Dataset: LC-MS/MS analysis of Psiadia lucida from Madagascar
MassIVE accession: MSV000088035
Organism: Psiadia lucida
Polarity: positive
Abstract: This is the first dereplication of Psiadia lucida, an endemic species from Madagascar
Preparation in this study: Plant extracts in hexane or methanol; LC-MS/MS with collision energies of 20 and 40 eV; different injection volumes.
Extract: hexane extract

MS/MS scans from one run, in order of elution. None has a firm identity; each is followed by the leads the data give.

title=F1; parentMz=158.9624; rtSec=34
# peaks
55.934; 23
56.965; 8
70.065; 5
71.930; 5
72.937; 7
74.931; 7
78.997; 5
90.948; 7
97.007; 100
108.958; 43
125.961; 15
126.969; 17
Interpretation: Reads as inorganic or metal-containing ion.

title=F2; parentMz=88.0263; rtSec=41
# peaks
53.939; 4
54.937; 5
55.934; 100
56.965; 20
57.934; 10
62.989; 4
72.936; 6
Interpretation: Reads as inorganic or metal-containing ion.

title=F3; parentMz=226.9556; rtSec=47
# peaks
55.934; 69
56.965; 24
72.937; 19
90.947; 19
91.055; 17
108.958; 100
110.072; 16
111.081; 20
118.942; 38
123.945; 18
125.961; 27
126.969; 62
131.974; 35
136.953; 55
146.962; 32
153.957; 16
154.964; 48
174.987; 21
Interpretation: Reads as inorganic or metal-containing ion.

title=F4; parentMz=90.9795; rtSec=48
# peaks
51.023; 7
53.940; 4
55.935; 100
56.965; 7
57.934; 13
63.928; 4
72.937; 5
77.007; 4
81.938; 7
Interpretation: Reads as inorganic or metal-containing ion.

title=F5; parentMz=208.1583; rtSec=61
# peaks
45.034; 13 = C2H5O+ (loss of C7H17NO3)
56.050; 10 = C3H6N+ (loss of C6H16O4)
58.065; 4 = C3H8N+ (loss of C6H14O4)
59.049; 100 = C3H7O+ (loss of C6H15NO3)
70.065; 44 = C4H8N+ (loss of C5H14O4)
74.060; 26 = C3H8NO+ (loss of C6H14O3)
88.076; 9 = C4H10NO+ (loss of C5H12O3)
98.096; 12 = C6H12N+ (loss of C3H10O4)
102.091; 5 = C5H12NO+ (loss of C4H10O3)
104.071; 5 = C4H10NO2+ (loss of C5H12O2)
146.118; 31 = C7H16NO2+ (loss of C2H6O2)
Interpretation: Ion C9H22NO4+, likely [M+H]+ of C9H21NO4; structure open.

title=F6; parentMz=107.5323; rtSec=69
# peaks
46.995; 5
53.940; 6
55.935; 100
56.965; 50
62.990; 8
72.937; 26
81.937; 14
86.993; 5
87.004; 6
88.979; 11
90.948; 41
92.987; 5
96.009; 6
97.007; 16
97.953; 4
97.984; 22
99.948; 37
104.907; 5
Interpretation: Reads as inorganic or metal-containing ion.

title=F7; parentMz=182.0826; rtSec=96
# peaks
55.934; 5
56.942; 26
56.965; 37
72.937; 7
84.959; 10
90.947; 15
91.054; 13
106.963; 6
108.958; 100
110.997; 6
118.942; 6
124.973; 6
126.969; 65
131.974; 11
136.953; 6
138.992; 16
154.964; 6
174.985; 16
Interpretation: Best ion formula, uncertain: C9H12NO3+. The call may need more than this one scan. Some main peaks are unassigned, so the spectrum may be mixed.

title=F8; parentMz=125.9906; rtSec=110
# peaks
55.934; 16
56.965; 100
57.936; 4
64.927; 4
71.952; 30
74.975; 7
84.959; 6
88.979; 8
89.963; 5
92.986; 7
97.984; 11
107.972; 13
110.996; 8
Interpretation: Reads as inorganic or metal-containing ion.

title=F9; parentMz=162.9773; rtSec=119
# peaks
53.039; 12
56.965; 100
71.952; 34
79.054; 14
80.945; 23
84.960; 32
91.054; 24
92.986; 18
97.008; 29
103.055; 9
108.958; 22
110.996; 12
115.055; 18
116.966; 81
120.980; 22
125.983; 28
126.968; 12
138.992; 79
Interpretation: Reads as inorganic or metal-containing ion.

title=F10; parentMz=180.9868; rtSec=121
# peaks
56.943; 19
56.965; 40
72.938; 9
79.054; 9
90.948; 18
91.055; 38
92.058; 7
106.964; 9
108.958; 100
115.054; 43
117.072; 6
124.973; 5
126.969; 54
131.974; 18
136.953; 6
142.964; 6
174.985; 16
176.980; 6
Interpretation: Reads as inorganic or metal-containing ion.

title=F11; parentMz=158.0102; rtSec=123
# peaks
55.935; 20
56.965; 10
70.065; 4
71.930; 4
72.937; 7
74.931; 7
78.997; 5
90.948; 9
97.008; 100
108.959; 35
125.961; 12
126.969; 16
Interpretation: Likely calcium adduct ion: CaC2H9NO3Na+.

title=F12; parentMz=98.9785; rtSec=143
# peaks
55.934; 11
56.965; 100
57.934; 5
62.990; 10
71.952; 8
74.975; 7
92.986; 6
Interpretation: Reads as inorganic or metal-containing ion.

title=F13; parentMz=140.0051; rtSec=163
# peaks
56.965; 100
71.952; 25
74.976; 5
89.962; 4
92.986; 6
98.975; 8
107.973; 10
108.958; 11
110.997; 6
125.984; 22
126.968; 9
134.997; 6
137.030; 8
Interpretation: Reads as inorganic or metal-containing ion.

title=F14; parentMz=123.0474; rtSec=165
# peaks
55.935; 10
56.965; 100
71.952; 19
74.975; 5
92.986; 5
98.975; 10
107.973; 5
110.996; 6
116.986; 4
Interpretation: Likely calcium adduct ion: CaC6H11+.

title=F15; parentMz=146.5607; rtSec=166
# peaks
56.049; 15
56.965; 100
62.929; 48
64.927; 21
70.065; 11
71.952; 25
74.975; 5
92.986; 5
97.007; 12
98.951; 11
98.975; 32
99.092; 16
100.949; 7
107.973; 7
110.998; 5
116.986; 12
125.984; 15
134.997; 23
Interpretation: Reads as inorganic or metal-containing ion.

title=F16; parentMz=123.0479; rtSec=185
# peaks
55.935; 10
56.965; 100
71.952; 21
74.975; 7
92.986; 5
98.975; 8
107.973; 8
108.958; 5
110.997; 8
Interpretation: Likely calcium adduct ion: CaC6H11+.

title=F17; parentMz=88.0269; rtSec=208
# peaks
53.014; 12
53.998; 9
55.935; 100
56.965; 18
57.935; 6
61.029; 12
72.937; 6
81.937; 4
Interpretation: Reads as inorganic or metal-containing ion.

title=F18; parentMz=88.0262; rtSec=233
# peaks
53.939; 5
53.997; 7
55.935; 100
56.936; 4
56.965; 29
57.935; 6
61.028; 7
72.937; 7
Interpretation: Reads as inorganic or metal-containing ion.

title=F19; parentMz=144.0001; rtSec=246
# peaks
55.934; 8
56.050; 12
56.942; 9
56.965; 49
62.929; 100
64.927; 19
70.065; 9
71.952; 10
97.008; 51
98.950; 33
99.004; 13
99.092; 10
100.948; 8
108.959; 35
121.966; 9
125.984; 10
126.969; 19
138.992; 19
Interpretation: Reads as inorganic or metal-containing ion.

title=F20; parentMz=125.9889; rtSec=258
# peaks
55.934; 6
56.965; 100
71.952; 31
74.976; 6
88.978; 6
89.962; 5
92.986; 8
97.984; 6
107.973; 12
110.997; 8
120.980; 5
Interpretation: Reads as inorganic or metal-containing ion.

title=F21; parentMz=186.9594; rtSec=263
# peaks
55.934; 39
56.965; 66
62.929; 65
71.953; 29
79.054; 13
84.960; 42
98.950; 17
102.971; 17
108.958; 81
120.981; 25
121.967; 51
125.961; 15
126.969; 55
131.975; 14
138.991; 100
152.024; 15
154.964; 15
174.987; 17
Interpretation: Reads as inorganic or metal-containing ion.

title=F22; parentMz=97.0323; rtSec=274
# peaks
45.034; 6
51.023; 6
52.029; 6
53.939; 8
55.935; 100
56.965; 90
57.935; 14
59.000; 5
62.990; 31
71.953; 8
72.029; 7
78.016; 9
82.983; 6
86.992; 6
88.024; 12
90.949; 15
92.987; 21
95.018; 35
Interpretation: Best ion formula, uncertain: C2H9O2S+. Another ion of the same compound would help confirm this. Some main peaks are unassigned, so the spectrum may be mixed.

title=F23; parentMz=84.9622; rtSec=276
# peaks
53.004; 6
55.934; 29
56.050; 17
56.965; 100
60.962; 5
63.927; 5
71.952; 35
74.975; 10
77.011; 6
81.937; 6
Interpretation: Reads as inorganic or metal-containing ion.

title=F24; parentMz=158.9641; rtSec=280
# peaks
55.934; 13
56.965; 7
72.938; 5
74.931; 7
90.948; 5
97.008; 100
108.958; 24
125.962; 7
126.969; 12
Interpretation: Reads as inorganic or metal-containing ion.

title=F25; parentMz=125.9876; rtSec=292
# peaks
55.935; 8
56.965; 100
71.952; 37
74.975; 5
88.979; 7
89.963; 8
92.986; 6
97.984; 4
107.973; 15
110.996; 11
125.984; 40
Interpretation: Reads as inorganic or metal-containing ion.
